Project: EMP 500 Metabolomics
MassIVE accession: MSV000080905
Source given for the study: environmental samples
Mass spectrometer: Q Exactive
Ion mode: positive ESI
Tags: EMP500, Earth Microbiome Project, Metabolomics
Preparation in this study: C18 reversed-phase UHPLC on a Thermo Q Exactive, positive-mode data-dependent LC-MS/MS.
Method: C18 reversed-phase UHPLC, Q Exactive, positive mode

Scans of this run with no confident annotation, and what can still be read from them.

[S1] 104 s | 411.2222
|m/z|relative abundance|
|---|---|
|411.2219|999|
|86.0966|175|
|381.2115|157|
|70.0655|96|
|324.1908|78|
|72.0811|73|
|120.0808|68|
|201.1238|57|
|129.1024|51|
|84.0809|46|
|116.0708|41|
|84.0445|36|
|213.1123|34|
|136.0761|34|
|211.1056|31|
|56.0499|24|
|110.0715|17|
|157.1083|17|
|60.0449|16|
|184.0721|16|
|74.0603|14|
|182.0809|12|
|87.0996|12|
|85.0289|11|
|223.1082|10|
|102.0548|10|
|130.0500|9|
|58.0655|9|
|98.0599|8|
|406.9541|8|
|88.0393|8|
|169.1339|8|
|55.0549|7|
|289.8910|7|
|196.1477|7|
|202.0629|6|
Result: Ion formula probably C17H32N4NaO6+.
Annotated peaks: m/z 55.0549 C4H7+; m/z 56.0499 C3H6N+; m/z 58.0655 C3H8N+; m/z 60.0449 C2H6NO+; m/z 70.0655 C4H8N+; m/z 72.0811 C4H10N+; m/z 74.0603 C3H8NO+; m/z 84.0445 C4H6NO+; m/z 84.0809 C5H10N+; m/z 85.0289 C4H5O2+; m/z 86.0966 C5H12N+; m/z 88.0393 C3H6NO2+; m/z 98.0599 C5H8NO+; m/z 102.0548 C4H8NO2+; m/z 110.0715 C5H8N3+; m/z 116.0708 C5H10NO2+; m/z 120.0808 C8H10N+; m/z 129.1024 C6H13N2O+; m/z 130.0500 C5H8NO3+; m/z 136.0761 C8H10NO+; m/z 157.1083 C6H13N4O+; m/z 169.1339 C9H17N2O+; m/z 182.0809 C9H12NO3+; m/z 184.0721 C7H10N3O3+; m/z 201.1238 C9H17N2O3+; m/z 211.1056 C8H16N2NaO3+; m/z 223.1082 C11H15N2O3+; m/z 381.2115 C16H30N4NaO5+ loss of CH2O; m/z 411.2219 C17H32N4NaO6+ precursor

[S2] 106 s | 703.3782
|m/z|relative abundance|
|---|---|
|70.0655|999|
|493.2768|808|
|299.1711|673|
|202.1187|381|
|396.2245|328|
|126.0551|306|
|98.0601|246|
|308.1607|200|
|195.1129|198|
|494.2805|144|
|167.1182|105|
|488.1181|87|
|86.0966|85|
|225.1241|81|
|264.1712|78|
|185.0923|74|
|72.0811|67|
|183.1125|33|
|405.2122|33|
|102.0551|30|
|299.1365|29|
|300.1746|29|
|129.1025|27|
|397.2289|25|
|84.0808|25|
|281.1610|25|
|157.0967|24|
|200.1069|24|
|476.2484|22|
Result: Ion formula probably C33H51N8O9+.
Annotated peaks: m/z 70.0655 C4H8N+; m/z 72.0811 C4H10N+; m/z 86.0966 C5H12N+; m/z 98.0601 C5H8NO+; m/z 126.0551 C6H8NO2+; m/z 167.1182 C9H15N2O+; m/z 185.0923 C8H13N2O3+; m/z 195.1129 C10H15N2O2+; m/z 202.1187 C8H16N3O3+; m/z 225.1241 C11H17N2O3+; m/z 264.1712 C14H22N3O2+; m/z 493.2768 C23H37N6O6+

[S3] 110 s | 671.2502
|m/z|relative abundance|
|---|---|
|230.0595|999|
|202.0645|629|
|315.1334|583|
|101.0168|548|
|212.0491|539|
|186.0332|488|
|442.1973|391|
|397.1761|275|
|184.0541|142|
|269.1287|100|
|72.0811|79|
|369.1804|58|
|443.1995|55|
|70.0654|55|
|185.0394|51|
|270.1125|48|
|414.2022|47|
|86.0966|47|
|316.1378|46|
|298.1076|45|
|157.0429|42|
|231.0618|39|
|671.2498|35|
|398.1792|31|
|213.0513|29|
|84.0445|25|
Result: Small ions: 72.0811 C4H10N+, 70.0654 C4H8N+.

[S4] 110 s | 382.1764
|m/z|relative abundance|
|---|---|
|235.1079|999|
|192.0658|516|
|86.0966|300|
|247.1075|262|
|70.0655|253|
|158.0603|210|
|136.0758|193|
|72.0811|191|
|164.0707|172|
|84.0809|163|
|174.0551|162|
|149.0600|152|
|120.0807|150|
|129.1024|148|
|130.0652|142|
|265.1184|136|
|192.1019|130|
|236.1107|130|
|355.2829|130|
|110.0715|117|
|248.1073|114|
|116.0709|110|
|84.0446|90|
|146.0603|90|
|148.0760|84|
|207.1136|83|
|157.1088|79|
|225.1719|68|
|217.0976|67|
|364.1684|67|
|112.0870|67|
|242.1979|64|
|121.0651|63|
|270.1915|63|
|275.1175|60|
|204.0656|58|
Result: Ion formula probably C21H24N3O4+.
Annotated peaks: m/z 70.0655 C4H8N+; m/z 72.0811 C4H10N+; m/z 84.0446 C4H6NO+; m/z 84.0809 C5H10N+; m/z 86.0966 C5H12N+; m/z 110.0715 C5H8N3+; m/z 112.0870 C5H10N3+; m/z 116.0709 C5H10NO2+; m/z 120.0807 C8H10N+; m/z 121.0651 C8H9O+; m/z 129.1024 C6H13N2O+; m/z 130.0652 C9H8N+; m/z 136.0758 C8H10NO+; m/z 146.0603 C9H8NO+; m/z 148.0760 C9H10NO+; m/z 149.0600 C9H9O2+; m/z 158.0603 C10H8NO+; m/z 164.0707 C9H10NO2+; m/z 174.0551 C10H8NO2+; m/z 192.0658 C10H10NO3+; m/z 192.1019 C11H14NO2+; m/z 204.0656 C11H10NO3+; m/z 207.1136 C11H15N2O2+; m/z 217.0976 C12H13N2O2+; m/z 235.1079 C12H15N2O3+; m/z 247.1075 C13H15N2O3+; m/z 248.1073 C17H14NO+; m/z 265.1184 C13H17N2O4+; m/z 275.1175 C18H15N2O+

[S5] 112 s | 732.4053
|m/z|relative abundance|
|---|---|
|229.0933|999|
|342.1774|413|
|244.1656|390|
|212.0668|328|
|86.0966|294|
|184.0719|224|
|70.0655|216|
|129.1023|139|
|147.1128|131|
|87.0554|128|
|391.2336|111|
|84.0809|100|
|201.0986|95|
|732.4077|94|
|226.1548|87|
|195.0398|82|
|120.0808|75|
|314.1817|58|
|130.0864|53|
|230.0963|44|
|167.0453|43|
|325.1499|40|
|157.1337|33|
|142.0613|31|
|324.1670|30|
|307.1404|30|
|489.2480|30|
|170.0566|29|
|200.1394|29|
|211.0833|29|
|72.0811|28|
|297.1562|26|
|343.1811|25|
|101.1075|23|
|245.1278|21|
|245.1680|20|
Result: Small ions: 147.1128 C6H15N2O2+, 130.0864 C6H12NO2+, 120.0808 C8H10N+, 87.0554 C3H7N2O+, 86.0966 C5H12N+, 84.0809 C5H10N+, 70.0655 C4H8N+. Commonly read as 70.0655 (proline immonium), though other structures fit.

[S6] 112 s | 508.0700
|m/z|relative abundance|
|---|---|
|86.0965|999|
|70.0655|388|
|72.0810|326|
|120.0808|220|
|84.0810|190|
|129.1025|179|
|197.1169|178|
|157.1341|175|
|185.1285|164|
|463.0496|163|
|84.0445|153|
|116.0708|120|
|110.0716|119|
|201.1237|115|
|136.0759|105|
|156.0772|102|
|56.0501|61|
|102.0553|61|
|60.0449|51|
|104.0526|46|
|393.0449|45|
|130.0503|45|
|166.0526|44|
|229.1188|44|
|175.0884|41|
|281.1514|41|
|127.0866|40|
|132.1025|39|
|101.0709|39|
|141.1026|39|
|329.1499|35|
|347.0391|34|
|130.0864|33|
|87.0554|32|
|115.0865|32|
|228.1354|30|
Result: Losses from the precursor: CH3NO to 463.0496. Small ions: 157.1341 C8H17N2O+, 136.0759 C8H10NO+, 129.1025 C6H13N2O+, 120.0808 C8H10N+, 116.0708 C5H10NO2+, 102.0553 C4H8NO2+, 86.0965 C5H12N+, 84.0810 C5H10N+, 84.0445 C4H6NO+, 72.0810 C4H10N+, 70.0655 C4H8N+, 60.0449 C2H6NO+, 56.0501 C3H6N+. Commonly read as 120.0808 (phenylalanine immonium), 86.0965 (leucine or isoleucine immonium), 84.0810 (lysine or pipecolate immonium), though other structures fit.

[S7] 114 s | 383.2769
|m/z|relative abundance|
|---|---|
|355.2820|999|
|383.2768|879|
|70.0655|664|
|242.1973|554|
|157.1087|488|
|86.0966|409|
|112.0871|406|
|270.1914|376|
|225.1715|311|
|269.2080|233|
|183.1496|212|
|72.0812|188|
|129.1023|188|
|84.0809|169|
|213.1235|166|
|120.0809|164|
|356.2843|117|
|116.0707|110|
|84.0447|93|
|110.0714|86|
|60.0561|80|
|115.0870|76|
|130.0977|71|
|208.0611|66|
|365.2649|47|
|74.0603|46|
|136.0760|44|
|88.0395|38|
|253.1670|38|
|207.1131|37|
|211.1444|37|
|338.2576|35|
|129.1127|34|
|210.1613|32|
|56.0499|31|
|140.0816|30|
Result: Tentative formulas, best first: C18H35N6O3+, score 0.74. The first would be C18H34N6O3 as [M+H]+. Assuming C18H35N6O3+: assigned ions: 365.2649 C18H33N6O2+, 355.2820 C17H35N6O2+, 270.1914 C12H24N5O2+, 269.2080 C12H25N6O+, 242.1973 C11H24N5O+, 225.1715 C11H21N4O+, 213.1235 C10H17N2O3+, 183.1496 C10H19N2O+, 157.1087 C6H13N4O+, 136.0760 C8H10NO+, 130.0977 C5H12N3O+, 129.1023 C6H13N2O+, 120.0809 C8H10N+, 116.0707 C5H10NO2+, 115.0870 C5H11N2O+, 112.0871 C5H10N3+, 110.0714 C5H8N3+, 86.0966 C5H12N+, 84.0809 C5H10N+, 84.0447 C4H6NO+, 74.0603 C3H8NO+, 72.0812 C4H10N+, 70.0655 C4H8N+. Losses from the precursor: CO to 355.2820.

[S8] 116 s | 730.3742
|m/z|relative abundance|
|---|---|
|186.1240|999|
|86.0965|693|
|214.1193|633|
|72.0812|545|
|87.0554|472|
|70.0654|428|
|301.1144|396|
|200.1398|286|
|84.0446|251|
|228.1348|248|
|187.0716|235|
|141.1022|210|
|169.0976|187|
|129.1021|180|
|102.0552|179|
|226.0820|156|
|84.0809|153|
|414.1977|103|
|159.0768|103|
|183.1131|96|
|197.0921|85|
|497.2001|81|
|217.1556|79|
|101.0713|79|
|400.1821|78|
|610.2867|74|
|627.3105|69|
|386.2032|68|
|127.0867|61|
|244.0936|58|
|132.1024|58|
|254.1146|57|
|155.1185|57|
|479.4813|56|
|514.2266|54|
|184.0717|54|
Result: Small ions: 159.0768 C6H11N2O3+, 155.1185 C8H15N2O+, 132.1024 C6H14NO2+, 127.0867 C6H11N2O+, 102.0552 C4H8NO2+, 101.0713 C4H9N2O+, 87.0554 C3H7N2O+, 86.0965 C5H12N+, 84.0809 C5H10N+, 84.0446 C4H6NO+, 72.0812 C4H10N+, 70.0654 C4H8N+. Commonly read as 84.0809 (lysine or pipecolate immonium), 84.0446 (glutamate or glutamine fragment), 70.0654 (proline immonium), though other structures fit.

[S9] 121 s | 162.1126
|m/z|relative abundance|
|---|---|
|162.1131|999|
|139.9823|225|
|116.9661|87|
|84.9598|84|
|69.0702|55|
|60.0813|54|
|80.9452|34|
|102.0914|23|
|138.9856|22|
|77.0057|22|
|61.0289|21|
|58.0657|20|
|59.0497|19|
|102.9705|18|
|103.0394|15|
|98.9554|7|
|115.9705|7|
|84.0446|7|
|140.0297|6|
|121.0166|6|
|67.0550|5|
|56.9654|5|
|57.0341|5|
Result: The ion is C7H16NO3+.

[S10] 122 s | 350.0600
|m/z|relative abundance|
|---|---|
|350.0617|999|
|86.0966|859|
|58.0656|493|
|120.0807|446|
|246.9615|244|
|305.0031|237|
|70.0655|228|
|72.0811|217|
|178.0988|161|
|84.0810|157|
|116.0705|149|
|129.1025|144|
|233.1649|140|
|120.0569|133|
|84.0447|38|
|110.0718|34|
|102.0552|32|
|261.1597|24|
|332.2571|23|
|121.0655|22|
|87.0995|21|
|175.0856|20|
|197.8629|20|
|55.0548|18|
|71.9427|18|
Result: Losses from the precursor: C2H7N to 305.0031. Small ions: 129.1025 C6H13N2O+, 120.0807 C8H10N+, 116.0705 C5H10NO2+, 86.0966 C5H12N+, 84.0810 C5H10N+, 72.0811 C4H10N+, 70.0655 C4H8N+, 58.0656 C3H8N+. Commonly read as 120.0807 (phenylalanine immonium), 86.0966 (leucine or isoleucine immonium), 84.0810 (lysine or pipecolate immonium), though other structures fit.

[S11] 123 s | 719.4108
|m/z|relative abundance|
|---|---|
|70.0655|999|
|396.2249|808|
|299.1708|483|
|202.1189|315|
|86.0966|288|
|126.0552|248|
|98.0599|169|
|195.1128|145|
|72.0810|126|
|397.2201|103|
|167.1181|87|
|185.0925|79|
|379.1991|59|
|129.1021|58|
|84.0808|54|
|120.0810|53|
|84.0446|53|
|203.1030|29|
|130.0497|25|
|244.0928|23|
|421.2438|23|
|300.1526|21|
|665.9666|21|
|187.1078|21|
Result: Small ions: 167.1181 C9H15N2O+, 126.0552 C6H8NO2+, 120.0810 C8H10N+, 86.0966 C5H12N+, 84.0808 C5H10N+, 84.0446 C4H6NO+, 72.0810 C4H10N+, 70.0655 C4H8N+. Commonly read as 86.0966 (leucine or isoleucine immonium), 70.0655 (proline immonium), though other structures fit.

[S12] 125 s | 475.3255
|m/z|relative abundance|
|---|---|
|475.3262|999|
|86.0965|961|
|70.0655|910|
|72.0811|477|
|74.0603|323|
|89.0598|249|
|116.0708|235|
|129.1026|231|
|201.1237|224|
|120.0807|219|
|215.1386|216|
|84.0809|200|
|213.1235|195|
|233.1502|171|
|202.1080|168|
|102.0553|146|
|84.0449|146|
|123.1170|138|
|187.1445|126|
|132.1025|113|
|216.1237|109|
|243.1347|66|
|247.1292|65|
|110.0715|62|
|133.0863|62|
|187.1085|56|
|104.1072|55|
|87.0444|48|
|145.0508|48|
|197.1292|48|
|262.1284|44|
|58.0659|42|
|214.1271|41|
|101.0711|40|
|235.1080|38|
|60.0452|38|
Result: Small ions: 133.0863 C6H13O3+, 132.1025 C6H14NO2+, 129.1026 C6H13N2O+, 123.1170 C9H15+, 120.0807 C8H10N+, 116.0708 C5H10NO2+, 104.1072 C5H14NO+, 102.0553 C4H8NO2+, 89.0598 C4H9O2+, 87.0444 C4H7O2+, 86.0965 C5H12N+, 84.0809 C5H10N+, 84.0449 C4H6NO+, 74.0603 C3H8NO+, 72.0811 C4H10N+, 70.0655 C4H8N+. Commonly read as 120.0807 (phenylalanine immonium), 89.0598 (polyethylene glycol unit), 86.0965 (leucine or isoleucine immonium), though other structures fit.

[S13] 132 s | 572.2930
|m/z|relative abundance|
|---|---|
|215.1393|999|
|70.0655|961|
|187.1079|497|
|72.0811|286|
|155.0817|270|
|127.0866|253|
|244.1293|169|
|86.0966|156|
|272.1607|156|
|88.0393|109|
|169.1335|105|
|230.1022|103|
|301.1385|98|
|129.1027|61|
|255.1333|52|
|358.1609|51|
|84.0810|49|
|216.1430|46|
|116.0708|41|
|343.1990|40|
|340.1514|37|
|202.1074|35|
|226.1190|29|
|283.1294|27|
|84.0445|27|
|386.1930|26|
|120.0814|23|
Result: Tentative formulas, best first: C25H42N5O10+, score 0.10. Small ions: 155.0817 C7H11N2O2+, 129.1027 C6H13N2O+, 88.0393 C3H6NO2+, 86.0966 C5H12N+, 72.0811 C4H10N+, 70.0655 C4H8N+. Commonly read as 86.0966 (leucine or isoleucine immonium), 70.0655 (proline immonium), though other structures fit.

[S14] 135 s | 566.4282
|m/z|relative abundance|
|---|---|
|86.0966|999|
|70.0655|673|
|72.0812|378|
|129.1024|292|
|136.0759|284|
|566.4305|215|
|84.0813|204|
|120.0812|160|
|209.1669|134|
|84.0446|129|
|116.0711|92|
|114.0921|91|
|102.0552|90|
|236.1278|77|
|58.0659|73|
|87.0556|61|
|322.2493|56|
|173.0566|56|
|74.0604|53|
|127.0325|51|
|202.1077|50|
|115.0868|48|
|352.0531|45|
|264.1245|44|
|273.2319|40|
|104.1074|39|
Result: Tentative formulas, best first: C30H56N5O5+, score 0.11. Small ions: 136.0759 C8H10NO+, 129.1024 C6H13N2O+, 120.0812 C8H10N+, 116.0711 C5H10NO2+, 114.0921 C6H12NO+, 102.0552 C4H8NO2+, 87.0556 C3H7N2O+, 86.0966 C5H12N+, 84.0813 C5H10N+, 84.0446 C4H6NO+, 74.0604 C3H8NO+, 72.0812 C4H10N+, 70.0655 C4H8N+, 58.0659 C3H8N+. Commonly read as 136.0759 (tyrosine immonium), 120.0812 (phenylalanine immonium), 86.0966 (leucine or isoleucine immonium), though other structures fit.

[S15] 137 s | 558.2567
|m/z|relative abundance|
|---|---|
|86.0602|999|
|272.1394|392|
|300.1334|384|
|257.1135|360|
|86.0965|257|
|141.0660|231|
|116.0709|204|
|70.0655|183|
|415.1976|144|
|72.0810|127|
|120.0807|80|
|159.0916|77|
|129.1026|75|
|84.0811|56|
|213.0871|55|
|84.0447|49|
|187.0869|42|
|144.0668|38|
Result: Small ions: 159.0916 C10H11N2+, 141.0660 C6H9N2O2+, 129.1026 C6H13N2O+, 120.0807 C8H10N+, 116.0709 C5H10NO2+, 86.0965 C5H12N+, 86.0602 C4H8NO+, 84.0811 C5H10N+, 72.0810 C4H10N+, 70.0655 C4H8N+. Commonly read as 86.0965 (leucine or isoleucine immonium), 70.0655 (proline immonium), though other structures fit.

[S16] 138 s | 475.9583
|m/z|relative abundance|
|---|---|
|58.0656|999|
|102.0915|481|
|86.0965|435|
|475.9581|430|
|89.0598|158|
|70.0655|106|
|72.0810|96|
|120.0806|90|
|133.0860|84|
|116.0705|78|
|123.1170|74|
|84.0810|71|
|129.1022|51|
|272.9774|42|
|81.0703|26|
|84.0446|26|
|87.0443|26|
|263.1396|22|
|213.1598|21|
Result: Small ions: 123.1170 C9H15+, 120.0806 C8H10N+, 116.0705 C5H10NO2+, 102.0915 C5H12NO+, 89.0598 C4H9O2+, 86.0965 C5H12N+, 84.0810 C5H10N+, 72.0810 C4H10N+, 70.0655 C4H8N+, 58.0656 C3H8N+. Commonly read as 89.0598 (polyethylene glycol unit), 86.0965 (leucine or isoleucine immonium), though other structures fit.
